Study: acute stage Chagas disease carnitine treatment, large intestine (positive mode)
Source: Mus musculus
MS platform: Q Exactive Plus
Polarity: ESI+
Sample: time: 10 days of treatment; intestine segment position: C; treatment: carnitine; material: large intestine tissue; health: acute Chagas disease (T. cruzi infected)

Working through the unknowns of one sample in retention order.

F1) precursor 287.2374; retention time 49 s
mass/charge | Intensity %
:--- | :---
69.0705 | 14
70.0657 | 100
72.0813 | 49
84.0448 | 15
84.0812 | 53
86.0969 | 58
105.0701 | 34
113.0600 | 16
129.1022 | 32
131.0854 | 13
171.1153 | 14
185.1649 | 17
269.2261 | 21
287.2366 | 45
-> Mass differences fit H2O to 269.2261. Fragments with one fitting formula: 131.0854 C10H11+, 105.0701 C8H9+, 86.0969 C5H12N+, 84.0812 C5H10N+, 84.0448 C4H6NO+, 72.0813 C4H10N+, 70.0657 C4H8N+, 69.0705 C5H9+. No formula scored well. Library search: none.

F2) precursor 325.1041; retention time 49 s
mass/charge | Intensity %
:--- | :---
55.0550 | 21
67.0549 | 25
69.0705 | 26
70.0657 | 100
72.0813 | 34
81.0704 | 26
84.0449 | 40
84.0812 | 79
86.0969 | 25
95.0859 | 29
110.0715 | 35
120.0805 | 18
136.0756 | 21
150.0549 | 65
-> Fragments with one fitting formula: 120.0805 C8H10N+, 110.0715 C5H8N3+, 95.0859 C7H11+, 86.0969 C5H12N+, 84.0812 C5H10N+, 84.0449 C4H6NO+, 81.0704 C6H9+, 72.0813 C4H10N+, 70.0657 C4H8N+, 69.0705 C5H9+, 67.0549 C5H7+, 55.0550 C4H7+. Formula candidates: C14H17N2O7+ (91% of fragment height). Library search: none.

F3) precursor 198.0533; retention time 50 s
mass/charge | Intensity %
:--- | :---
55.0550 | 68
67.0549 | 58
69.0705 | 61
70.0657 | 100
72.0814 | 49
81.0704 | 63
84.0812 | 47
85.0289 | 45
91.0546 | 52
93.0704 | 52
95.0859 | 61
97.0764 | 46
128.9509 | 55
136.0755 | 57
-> Tentative composition C10H9NNaO2+. Another ion of the same compound would help confirm this.
